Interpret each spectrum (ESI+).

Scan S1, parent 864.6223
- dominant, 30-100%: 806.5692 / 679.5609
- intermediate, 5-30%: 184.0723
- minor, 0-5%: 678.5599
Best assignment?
Tentative composition C46H88NO13+. The selected precursor is its M+2 isotope peak. Retention time: 5.9 min.

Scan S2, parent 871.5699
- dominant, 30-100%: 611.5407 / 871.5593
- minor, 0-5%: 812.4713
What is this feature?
Ion C47H84O12P+, likely [M+H]+ of C47H83O12P; structure open. Likely class: Glycerophospholipids. A better scan would help confirm this. Retention time: 5.7 min.
Peak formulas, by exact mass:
- 611.5407 = C41H71O3+
- 871.5593 = precursor

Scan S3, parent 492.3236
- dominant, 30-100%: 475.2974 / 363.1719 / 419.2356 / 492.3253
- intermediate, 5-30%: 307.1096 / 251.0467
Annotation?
[M+NH4]+ of C28H43O4P; best candidate, uncertain: bis(2,4-ditert-butylphenyl) hydrogen phosphate, CC(C)(C)c1ccc(OP(=O)(O)Oc2ccc(C(C)(C)C)cc2C(C)(C)C)c(C(C)(C)C)c1. Likely class: Organic phosphoric acids and derivatives. Retention time: 5.7 min.
Peak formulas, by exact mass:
- 251.0467 = C12H12O4P+
- 307.1096 = C16H20O4P+ loss of C12H27N
- 363.1719 = C20H28O4P+ loss of C8H19N
- 419.2356 = C24H36O4P+ loss of C4H11N
- 475.2974 = C28H44O4P+ loss of NH3
- 492.3253 = precursor
Structure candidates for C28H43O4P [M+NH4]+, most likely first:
- bis(2,4-ditert-butylphenyl) hydrogen phosphate, CC(C)(C)c1ccc(OP(=O)(O)Oc2ccc(C(C)(C)C)cc2C(C)(C)C)c(C(C)(C)C)c1: 63%
- none of these: 37%

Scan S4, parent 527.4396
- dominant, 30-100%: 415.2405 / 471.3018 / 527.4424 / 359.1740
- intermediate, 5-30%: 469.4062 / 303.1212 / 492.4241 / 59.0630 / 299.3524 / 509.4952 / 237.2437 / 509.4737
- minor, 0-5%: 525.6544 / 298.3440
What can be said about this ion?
Tentative composition C30H59N2O5+. This ion alone may not settle the call. Retention time: 5.8 min.

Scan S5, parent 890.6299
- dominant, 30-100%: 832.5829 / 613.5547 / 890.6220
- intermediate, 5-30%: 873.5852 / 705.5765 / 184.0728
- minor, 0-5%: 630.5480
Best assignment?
Tentative composition C48H90NO11S+. The selected precursor is its M+2 isotope peak. Retention time: 6.2 min.

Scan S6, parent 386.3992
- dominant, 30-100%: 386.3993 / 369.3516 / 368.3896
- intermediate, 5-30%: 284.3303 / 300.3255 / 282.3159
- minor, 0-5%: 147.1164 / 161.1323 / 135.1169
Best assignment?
The ion is C24H52NO2+. Retention time: 6.0 min.
Peak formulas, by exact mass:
- 282.3159 = C19H40N+ loss of C5H12O2
- 284.3303 = C19H42N+ loss of C5H10O2
- 300.3255 = C19H42NO+ loss of C5H10O
- 368.3896 = C24H50NO+ loss of H2O
- 386.3993 = precursor

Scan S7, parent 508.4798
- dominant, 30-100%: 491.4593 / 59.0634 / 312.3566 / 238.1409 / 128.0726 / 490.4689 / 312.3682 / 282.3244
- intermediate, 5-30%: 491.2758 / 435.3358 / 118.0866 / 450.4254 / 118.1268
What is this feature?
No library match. No formula scored well. Losses from the precursor: H2O to 490.4689. Small ions: 118.0866 C5H12NO2+. Retention time: 5.5 min.

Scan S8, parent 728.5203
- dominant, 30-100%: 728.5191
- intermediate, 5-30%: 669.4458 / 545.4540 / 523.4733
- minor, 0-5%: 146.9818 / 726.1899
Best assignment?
Ion C38H76NNaO8P+, likely [M+Na]+ of C38H76NO8P; structure open. Likely class: Glycerophospholipids. Retention time: 6.0 min.
Peak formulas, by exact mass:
- 146.9818 = C2H5NaO4P+
- 523.4733 = C33H63O4+
- 669.4458 = C35H67NaO8P+ loss of C3H9N
- 728.5191 = precursor

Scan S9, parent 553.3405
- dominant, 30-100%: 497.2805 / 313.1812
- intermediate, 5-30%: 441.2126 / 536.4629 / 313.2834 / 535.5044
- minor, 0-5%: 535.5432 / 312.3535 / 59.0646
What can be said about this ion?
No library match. Formula candidates: C29H50N2O6P+ 0.09. Losses from the precursor: C4H8 to 497.2805. Retention time: 5.7 min.

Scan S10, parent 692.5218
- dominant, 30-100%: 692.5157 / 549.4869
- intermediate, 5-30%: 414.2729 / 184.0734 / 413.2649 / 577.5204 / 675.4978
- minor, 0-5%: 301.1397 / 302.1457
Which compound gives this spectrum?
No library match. Formula candidates: C37H75NO8P+ 0.68; C39H70N3O7+ 0.19. If C37H75NO8P+: main product ions: 675.4978 C37H72O8P+, 549.4869 C35H65O4+, 413.2649 C19H42O7P+, 301.1397 C11H26O7P+, 184.0734 C5H15NO4P+. Retention time: 5.7 min.

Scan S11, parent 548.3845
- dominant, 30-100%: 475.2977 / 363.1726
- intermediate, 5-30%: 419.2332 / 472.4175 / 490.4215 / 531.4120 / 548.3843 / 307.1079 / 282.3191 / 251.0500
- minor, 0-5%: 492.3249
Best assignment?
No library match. Formula candidates: C32H55NO4P+ 0.12. Retention time: 5.7 min.

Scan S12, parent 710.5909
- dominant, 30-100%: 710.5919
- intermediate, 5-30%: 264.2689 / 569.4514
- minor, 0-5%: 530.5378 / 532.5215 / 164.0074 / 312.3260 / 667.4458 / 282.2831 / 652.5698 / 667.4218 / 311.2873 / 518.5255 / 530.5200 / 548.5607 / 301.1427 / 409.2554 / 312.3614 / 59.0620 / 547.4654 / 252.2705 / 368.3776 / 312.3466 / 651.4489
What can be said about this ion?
Ion C42H80NO7+, likely [M+H-H2O]+ of C42H81NO8; structure open. Retention time: 5.7 min.

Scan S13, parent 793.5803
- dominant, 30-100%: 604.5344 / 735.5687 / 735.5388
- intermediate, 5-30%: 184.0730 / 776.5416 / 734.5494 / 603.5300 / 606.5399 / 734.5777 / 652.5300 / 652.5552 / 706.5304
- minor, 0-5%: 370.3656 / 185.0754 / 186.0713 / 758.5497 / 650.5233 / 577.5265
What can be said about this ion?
Tentative composition C42H83NO10P+. The selected precursor is its M+1 isotope peak. Retention time: 6.1 min.

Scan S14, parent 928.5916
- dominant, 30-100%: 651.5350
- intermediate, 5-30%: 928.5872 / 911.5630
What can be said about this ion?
Tentatively the lipid PI 40:6 (C49H83O13P, [M+NH4]+). Retention time: 5.8 min.
Peak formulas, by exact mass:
- 911.5630 = C49H84O13P+ loss of NH3
- 928.5872 = precursor

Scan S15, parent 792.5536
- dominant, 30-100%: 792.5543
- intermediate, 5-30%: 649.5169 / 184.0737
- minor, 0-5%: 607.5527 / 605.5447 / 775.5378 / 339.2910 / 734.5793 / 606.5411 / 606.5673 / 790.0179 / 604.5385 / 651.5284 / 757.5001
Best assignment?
Tentative composition C45H79NO8P+. This spectrum alone may not be enough to confirm it. Retention time: 5.8 min.
Peak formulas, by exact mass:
- 184.0737 = C5H15NO4P+
- 339.2910 = C21H39O3+
- 792.5543 = precursor

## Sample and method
Organism or sample type: Mus musculus
Study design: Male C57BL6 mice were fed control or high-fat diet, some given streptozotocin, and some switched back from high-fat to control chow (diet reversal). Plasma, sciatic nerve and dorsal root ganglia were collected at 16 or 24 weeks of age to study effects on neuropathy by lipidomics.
Sample: time: 24 weeks of age; treatment: high-fat diet; material: dorsal root ganglia; strain: C57BL/6
Data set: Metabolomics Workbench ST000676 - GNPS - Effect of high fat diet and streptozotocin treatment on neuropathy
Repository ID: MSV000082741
